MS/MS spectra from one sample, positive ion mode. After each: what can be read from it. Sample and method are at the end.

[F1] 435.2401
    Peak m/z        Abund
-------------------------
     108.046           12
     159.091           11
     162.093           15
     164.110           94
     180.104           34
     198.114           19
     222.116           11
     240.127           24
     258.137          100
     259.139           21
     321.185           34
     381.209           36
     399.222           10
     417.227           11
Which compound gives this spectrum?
C19H35N2O9+; most likely C19H34N2O9 as [M+H]+. No structure assigned. A better scan would help confirm this. Confidence 0.76. Observed at 177 s.
Annotated peaks: m/z 417.227 C19H33N2O8+ (loss of H2O) | m/z 381.209 C19H29N2O6+ (loss of 3 H2O) | m/z 321.185 C17H25N2O4+ (loss of C2H10O5) | m/z 258.137 C12H20NO5+ (loss of C7H15NO4) | m/z 198.114 C10H16NO3+ | m/z 180.104 C10H14NO2+ | m/z 162.093 C10H12NO+ | m/z 159.091 C10H11N2+ | m/z 108.046 C6H6NO+

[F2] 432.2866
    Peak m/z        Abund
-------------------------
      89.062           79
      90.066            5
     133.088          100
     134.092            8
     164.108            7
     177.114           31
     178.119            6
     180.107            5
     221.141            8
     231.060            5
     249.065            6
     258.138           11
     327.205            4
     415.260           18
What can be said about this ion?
Ion formula probably C18H42NO10+. Another ion of the same compound would help confirm this. Confidence 0.72. Observed at 178 s.
Annotated peaks: m/z 415.260 C18H39O10+ (loss of NH3) | m/z 327.205 C14H31O8+ (loss of C4H11NO2) | m/z 221.141 C10H21O5+ | m/z 177.114 C8H17O4+ | m/z 164.108 C10H14NO+ | m/z 133.088 C6H13O3+ | m/z 89.062 C4H9O2+

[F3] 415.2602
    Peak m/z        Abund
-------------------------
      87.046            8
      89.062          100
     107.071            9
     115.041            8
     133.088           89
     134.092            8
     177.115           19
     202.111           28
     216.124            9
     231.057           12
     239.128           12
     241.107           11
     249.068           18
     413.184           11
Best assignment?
[M+H]+ of C18H38O10, probably Nonaethylene glycol, OCCOCCOCCOCCOCCOCCOCCOCCOCCO. Likely class: Organooxygen compounds. Confidence 0.77. Observed at 179 s.
Annotated peaks: m/z 177.115 C8H17O4+ | m/z 133.088 C6H13O3+ | m/z 115.041 C5H7O3+ | m/z 107.071 C4H11O3+ | m/z 89.062 C4H9O2+ | m/z 87.046 C4H7O2+
Ranked candidates for C18H38O10 [M+H]+: Nonaethylene glycol, OCCOCCOCCOCCOCCOCCOCCOCCOCCO: 77% | not listed: 23%

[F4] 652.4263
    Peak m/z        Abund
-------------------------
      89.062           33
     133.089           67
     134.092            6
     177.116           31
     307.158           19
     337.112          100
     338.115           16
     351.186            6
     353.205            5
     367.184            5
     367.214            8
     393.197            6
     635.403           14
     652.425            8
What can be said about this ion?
Ion formula probably C32H62NO12+. This spectrum alone may not be enough to confirm it. Observed at 209 s.

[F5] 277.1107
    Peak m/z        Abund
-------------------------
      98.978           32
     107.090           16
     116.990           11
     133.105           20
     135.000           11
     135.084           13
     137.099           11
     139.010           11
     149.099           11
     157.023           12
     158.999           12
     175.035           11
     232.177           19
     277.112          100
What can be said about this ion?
Ion formula probably C15H17O5+. A better scan would help confirm this. Some main peaks are unassigned, so the spectrum may be mixed. Observed at 234 s.

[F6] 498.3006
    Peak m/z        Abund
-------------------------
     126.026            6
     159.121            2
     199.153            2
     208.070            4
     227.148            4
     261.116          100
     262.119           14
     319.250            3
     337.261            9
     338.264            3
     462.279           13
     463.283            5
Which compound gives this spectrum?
Ion formula probably C27H45O6S+. The selected precursor is its M+1 isotope peak. Confidence 0.51. Observed at 267 s.

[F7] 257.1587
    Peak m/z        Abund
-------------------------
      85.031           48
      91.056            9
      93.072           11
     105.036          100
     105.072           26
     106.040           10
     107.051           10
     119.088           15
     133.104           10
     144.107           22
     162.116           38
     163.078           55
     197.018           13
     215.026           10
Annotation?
Ion formula probably C13H22NO4+. The selected precursor is its M+1 isotope peak. Observed at 281 s.

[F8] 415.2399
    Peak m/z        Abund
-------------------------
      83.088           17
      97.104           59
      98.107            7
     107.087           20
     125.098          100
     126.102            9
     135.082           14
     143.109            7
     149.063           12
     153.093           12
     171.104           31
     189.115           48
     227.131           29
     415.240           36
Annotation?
Ion formula probably C21H35O8+. Confidence 0.67. Observed at 289 s.
Annotated peaks: m/z 227.131 C12H19O4+ (loss of C9H16O4) | m/z 189.115 C9H17O4+ | m/z 171.104 C9H15O3+ | m/z 153.093 C9H13O2+ | m/z 143.109 C8H15O2+ | m/z 135.082 C9H11O+ | m/z 125.098 C8H13O+ | m/z 107.087 C8H11+ | m/z 97.104 C7H13+

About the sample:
Sample origin: Homo sapiens
Mass spectrometer: maXis
Preparation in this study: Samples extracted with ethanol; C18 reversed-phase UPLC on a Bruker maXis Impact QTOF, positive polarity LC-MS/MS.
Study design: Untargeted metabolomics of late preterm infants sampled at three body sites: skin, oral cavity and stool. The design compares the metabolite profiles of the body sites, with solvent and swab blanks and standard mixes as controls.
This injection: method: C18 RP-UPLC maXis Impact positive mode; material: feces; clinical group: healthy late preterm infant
